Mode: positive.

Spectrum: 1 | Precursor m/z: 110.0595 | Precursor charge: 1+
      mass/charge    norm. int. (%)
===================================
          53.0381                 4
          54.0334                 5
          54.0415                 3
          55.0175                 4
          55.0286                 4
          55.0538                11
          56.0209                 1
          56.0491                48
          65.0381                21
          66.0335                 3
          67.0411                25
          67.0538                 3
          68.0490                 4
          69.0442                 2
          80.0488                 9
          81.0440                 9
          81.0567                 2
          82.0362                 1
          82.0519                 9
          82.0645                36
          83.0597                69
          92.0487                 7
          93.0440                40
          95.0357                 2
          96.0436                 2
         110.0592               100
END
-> Likely formula C6H7NO ([M+H]+, ion C6H8NO+). Eluted at 1.2 min.
Peak formulas, by exact mass: 53.0381 C4H5+ (C2H3NO lost); 54.0334 C3H4N+ (C3H4O lost); 55.0175 C3H3O+ (C3H5N lost); 55.0538 C4H7+ (C2HNO lost); 56.0491 C3H6N+ (C3H2O lost); 65.0381 C5H5+ (CH3NO lost); 66.0335 C4H4N+ (C2H4O lost); 67.0538 C5H7+ (HNCO lost); 68.0490 C4H6N+ (C2H2O lost); 80.0488 C5H6N+ (CH2O lost); 82.0645 C5H8N+ (CO lost); 92.0487 C6H6N+ (H2O lost); 110.0592 precursor

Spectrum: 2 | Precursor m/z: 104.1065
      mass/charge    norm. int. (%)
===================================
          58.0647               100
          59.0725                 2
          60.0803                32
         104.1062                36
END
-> Tentatively Choline, C[N+](C)(C)CCO or a related isomer (C5H14NO, [M]+). Class: Organonitrogen compounds. Eluted at 1.2 min.
Peak formulas, by exact mass: 58.0647 C3H8N+ (C2H6O lost); 60.0803 C3H10N+ (C2H4O lost); 104.1062 precursor
Chance of each structure for C5H14NO [M]+: Choline, C[N+](C)(C)CCO 0.23; other 0.77

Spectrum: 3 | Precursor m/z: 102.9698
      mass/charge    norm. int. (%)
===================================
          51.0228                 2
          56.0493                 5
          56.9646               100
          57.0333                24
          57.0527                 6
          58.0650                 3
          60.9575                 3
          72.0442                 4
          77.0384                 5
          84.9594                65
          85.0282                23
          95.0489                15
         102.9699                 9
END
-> Probably not a sample metabolite as such: calcium adduct ion, CaCH3O3+. Eluted at 1.2 min.

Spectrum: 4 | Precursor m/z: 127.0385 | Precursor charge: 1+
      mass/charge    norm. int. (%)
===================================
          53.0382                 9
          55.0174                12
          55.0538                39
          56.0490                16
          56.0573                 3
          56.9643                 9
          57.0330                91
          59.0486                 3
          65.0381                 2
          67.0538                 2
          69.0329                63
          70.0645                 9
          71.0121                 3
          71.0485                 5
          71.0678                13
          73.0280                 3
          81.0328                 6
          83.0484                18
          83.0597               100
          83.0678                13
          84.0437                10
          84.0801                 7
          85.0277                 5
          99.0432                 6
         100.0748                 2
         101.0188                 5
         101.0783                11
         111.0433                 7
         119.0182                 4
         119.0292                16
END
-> Ion formula C6H7O3+; adduct and structure open. Eluted at 1.3 min.
Peak formulas, by exact mass: 53.0382 C4H5+ (C2H2O3 lost); 55.0174 C3H3O+ (C3H4O2 lost); 55.0538 C4H7+ (C2O3 lost); 57.0330 C3H5O+ (C3H2O2 lost); 69.0329 C4H5O+ (C2H2O2 lost); 71.0485 C4H7O+ (C2O2 lost); 81.0328 C5H5O+ (CH2O2 lost); 83.0484 C5H7O+ (CO2 lost); 85.0277 C4H5O2+ (C2H2O lost); 99.0432 C5H7O2+ (CO lost)

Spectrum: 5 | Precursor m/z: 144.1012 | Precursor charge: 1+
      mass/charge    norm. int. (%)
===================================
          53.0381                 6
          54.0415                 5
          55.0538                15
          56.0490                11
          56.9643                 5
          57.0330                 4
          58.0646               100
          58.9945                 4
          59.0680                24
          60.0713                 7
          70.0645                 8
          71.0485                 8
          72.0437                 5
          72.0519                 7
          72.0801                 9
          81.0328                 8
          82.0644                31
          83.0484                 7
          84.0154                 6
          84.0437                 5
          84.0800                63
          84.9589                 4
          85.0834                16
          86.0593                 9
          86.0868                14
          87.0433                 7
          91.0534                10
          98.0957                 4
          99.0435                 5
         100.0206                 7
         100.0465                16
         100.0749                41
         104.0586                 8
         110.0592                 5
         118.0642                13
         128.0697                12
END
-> Ion formula C7H14NO2+; adduct and structure open. A better scan would help confirm this. Eluted at 1.3 min.
Peak formulas, by exact mass: 53.0381 C4H5+ (C3H9NO2 lost); 55.0538 C4H7+ (C3H7NO2 lost); 56.0490 C3H6N+ (C4H8O2 lost); 57.0330 C3H5O+ (C4H9NO lost); 58.0646 C3H8N+ (C4H6O2 lost); 70.0645 C4H8N+ (C3H6O2 lost); 71.0485 C4H7O+ (C3H7NO lost); 72.0437 C3H6NO+ (C4H8O lost); 72.0801 C4H10N+ (C3H4O2 lost); 81.0328 C5H5O+ (C2H9NO lost); 82.0644 C5H8N+ (C2H6O2 lost); 83.0484 C5H7O+ (C2H7NO lost); 84.0437 C4H6NO+ (C3H8O lost); 84.0800 C5H10N+ (C2H4O2 lost); 86.0593 C4H8NO+ (C3H6O lost); 87.0433 C4H7O2+ (C3H7N lost); 91.0534 C7H7+ (2 H2O + NH3 lost); 99.0435 C5H7O2+ (C2H7N lost); 100.0749 C5H10NO+ (C2H4O lost); 110.0592 C6H8NO+ (CH6O lost); 128.0697 C6H10NO2+ (CH4 lost)

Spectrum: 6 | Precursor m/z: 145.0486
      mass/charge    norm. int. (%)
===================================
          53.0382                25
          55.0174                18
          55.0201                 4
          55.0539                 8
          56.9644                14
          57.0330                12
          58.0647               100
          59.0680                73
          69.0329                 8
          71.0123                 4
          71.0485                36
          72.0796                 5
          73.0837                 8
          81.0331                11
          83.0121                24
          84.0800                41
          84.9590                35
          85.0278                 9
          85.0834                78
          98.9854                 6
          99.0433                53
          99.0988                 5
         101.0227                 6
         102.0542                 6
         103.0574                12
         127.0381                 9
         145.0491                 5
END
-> Neutral losses: CH2O2 to 99.0433, CH2O2 + H2O to 81.0331, C2H2O3 to 71.0485. Fragments with one fitting formula: 127.0381 C6H7O3+, 101.0227 C4H5O3+, 99.0433 C5H7O2+, 85.0278 C4H5O2+, 83.0121 C4H3O2+, 81.0331 C5H5O+, 71.0485 C4H7O+, 69.0329 C4H5O+, 57.0330 C3H5O+, 55.0539 C4H7+, 55.0174 C3H3O+, 53.0382 C4H5+. No formula scored well. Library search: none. Eluted at 1.3 min.

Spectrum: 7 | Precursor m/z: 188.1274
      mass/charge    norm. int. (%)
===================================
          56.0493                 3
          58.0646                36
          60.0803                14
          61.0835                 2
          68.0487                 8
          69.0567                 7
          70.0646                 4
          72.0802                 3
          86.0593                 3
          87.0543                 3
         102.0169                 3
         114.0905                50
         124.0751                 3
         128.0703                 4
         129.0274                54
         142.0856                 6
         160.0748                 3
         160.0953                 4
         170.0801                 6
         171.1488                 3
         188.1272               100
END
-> Ion formula C9H18NO3+; adduct and structure open. Eluted at 1.3 min.
Peak formulas, by exact mass: 56.0493 C3H6N+; 58.0646 C3H8N+; 60.0803 C3H10N+; 68.0487 C4H6N+; 70.0646 C4H8N+; 72.0802 C4H10N+; 86.0593 C4H8NO+; 102.0169 C3H4NO3+ (C6H14 lost); 114.0905 C6H12NO+ (C3H6O2 lost); 124.0751 C7H10NO+ (C2H8O2 lost); 128.0703 C6H10NO2+ (C3H8O lost); 142.0856 C7H12NO2+ (C2H6O lost); 160.0953 C7H14NO3+ (C2H4 lost); 188.1272 precursor

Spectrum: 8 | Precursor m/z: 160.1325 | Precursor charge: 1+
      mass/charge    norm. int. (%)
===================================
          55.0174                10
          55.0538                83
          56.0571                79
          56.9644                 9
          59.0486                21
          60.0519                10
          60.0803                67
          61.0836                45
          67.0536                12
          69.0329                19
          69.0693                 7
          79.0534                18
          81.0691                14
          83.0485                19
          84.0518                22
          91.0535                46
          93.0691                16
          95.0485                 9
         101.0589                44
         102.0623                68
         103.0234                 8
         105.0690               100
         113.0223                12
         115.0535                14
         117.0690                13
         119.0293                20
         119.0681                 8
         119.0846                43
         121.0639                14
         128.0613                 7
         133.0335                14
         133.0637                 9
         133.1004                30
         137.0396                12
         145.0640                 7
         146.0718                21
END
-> Ion formula C8H18NO2+; adduct and structure open. Some main peaks are unassigned, so the spectrum may be mixed. Eluted at 1.3 min.

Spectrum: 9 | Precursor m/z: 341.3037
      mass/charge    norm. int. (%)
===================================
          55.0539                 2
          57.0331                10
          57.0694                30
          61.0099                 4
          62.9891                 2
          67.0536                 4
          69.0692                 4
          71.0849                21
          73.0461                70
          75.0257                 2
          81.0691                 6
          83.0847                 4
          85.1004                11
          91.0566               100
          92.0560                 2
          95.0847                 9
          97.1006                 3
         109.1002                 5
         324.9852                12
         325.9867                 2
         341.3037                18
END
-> Ion formula C21H41O3+; adduct and structure open. A better scan would help confirm this. Some main peaks are unassigned, so the spectrum may be mixed. Eluted at 1.3 min.

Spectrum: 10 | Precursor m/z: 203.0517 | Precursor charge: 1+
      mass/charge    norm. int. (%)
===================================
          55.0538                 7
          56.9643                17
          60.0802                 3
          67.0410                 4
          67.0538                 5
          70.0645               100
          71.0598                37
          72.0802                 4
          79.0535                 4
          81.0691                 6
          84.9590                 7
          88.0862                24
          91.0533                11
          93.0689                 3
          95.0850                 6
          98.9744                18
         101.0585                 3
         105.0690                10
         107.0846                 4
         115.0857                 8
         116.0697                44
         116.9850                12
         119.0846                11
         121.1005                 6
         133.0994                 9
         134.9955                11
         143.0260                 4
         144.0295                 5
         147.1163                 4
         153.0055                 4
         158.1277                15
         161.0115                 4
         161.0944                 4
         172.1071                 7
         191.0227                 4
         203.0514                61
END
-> Fragments with one fitting formula: 105.0690 C8H9+, 91.0533 C7H7+, 71.0598 C3H7N2+. No formula scored well. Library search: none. Eluted at 1.3 min.

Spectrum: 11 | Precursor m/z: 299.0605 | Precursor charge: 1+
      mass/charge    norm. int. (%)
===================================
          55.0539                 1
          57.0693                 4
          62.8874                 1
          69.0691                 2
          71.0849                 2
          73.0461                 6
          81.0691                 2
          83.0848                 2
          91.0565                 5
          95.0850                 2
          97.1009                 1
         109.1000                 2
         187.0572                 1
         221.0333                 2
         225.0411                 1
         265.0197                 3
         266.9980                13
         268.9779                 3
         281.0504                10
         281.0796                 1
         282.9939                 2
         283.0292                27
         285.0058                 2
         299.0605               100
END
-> Fragments with one fitting formula: 95.0850 C7H11+, 83.0848 C6H11+, 81.0691 C6H9+, 71.0849 C5H11+, 69.0691 C5H9+, 57.0693 C4H9+, 55.0539 C4H7+. No formula scored well. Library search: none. Eluted at 1.3 min.

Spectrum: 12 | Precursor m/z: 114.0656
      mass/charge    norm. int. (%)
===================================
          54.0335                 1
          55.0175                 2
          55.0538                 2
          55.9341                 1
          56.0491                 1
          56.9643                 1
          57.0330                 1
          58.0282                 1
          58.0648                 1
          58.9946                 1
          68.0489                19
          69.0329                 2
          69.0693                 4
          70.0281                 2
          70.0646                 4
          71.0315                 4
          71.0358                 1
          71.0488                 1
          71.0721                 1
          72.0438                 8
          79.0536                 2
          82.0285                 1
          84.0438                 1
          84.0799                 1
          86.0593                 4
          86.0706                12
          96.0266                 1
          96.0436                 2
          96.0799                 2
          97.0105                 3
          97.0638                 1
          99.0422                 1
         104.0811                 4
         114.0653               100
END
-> Likely formula C4H7N3O ([M+H]+, ion C4H8N3O+). Eluted at 1.3 min.

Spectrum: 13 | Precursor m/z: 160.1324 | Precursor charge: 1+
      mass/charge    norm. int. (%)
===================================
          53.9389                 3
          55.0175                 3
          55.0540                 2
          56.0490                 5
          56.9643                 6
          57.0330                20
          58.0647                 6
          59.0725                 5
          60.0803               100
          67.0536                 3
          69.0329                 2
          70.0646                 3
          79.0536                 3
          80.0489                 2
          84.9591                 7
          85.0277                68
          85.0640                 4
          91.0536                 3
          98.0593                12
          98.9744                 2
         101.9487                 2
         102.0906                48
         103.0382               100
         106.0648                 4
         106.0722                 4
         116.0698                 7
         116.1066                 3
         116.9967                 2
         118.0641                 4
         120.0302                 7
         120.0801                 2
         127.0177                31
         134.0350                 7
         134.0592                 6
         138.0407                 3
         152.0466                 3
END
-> Ion formula C8H18NO2+; adduct and structure open. Eluted at 1.3 min.
Peak formulas, by exact mass: 56.0490 C3H6N+; 57.0330 C3H5O+; 58.0647 C3H8N+; 60.0803 C3H10N+; 85.0277 C4H5O2+ (C4H13N lost); 85.0640 C5H9O+ (C3H9NO lost); 98.0593 C5H8NO+ (C3H10O lost); 102.0906 C5H12NO+ (C3H6O lost); 116.0698 C5H10NO2+ (C3H8 lost)
Chance of each structure for C8H18NO2 [M]+: 2,4-dihydroxypent-4-enyl(trimethyl)azanium, C=C(O)CC(O)C[N+](C)(C)C 0.14; other 0.86

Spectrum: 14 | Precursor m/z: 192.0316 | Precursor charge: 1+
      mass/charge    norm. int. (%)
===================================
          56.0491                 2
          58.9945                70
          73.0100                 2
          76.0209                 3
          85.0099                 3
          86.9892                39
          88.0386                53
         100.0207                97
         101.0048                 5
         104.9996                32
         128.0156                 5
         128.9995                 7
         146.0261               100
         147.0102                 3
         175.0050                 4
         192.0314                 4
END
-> Tentatively 2-methyl-1,3-thiazolidine-2,4-dicarboxylic acid, CC1(C(=O)O)NC(C(=O)O)CS1 (C6H9NO4S, [M+H]+). Class: Carboxylic acids and derivatives. Eluted at 1.3 min.
Peak formulas, by exact mass: 58.9945 C2H3S+; 86.9892 C3H3OS+; 88.0386 C3H6NO2+; 100.0207 C4H6NS+ (C2H4O4 lost); 101.0048 C4H5OS+ (C2H5NO3 lost); 104.9996 C3H5O2S+ (C3H5NO2 lost); 128.0156 C5H6NOS+ (CH2O2 + H2O lost); 128.9995 C5H5O2S+ (CH5NO2 lost); 146.0261 C5H8NO2S+ (CH2O2 lost); 192.0314 precursor
Chance of each structure for C6H9NO4S [M+H]+: 2-methyl-1,3-thiazolidine-2,4-dicarboxylic acid, CC1(C(=O)O)NC(C(=O)O)CS1 0.61; 2-(carboxymethyl)-1,3-thiazolidine-4-carboxylic acid, O=C(O)CC1NC(C(=O)O)CS1 0.06; thiomorpholine-3,5-dicarboxylic acid, O=C(O)C1CSCC(C(=O)O)N1 0.06; thiomorpholine-2,5-dicarboxylic acid, O=C(O)C1CSC(C(=O)O)CN1 0.05; 2-methyl-1,3-thiazolidine-2,5-dicarboxylic acid, CC1(C(=O)O)NCC(C(=O)O)S1 0.04; other 0.18

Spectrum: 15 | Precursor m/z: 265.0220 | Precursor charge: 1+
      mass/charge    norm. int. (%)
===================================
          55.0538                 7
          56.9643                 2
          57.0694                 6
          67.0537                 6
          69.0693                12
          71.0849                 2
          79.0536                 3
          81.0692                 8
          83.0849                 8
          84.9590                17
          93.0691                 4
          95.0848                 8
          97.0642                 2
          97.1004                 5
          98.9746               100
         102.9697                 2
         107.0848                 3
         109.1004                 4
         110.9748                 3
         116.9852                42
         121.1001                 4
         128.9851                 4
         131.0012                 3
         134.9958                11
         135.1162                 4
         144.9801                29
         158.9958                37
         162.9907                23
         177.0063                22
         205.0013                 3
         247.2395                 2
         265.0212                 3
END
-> Probably not a sample metabolite as such: calcium adduct ion, CaC7H13O8+. A better scan would help confirm this. Eluted at 1.3 min.

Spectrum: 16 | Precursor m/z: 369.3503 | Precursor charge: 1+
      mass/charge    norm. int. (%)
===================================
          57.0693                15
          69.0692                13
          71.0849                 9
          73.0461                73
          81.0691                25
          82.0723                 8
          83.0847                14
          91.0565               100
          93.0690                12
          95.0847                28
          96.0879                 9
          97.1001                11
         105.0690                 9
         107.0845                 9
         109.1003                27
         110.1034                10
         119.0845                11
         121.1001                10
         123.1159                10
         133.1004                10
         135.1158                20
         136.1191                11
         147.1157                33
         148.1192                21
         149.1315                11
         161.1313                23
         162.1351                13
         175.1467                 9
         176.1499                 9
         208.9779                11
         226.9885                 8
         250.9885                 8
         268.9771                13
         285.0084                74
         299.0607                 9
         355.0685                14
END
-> Ion formula C27H45+; adduct and structure open. A better scan would help confirm this. Some main peaks are unassigned, so the spectrum may be mixed. Eluted at 1.3 min.

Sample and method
Organism: Homo sapiens
MS platform: Orbitrap Fusion Lumos
Group: suite 2 material A
Extract: cold ethanol protein precipitation
Method: C18 HSS T3, positive mode
Material: plasma (NIST RM 8231 suite)
Dataset: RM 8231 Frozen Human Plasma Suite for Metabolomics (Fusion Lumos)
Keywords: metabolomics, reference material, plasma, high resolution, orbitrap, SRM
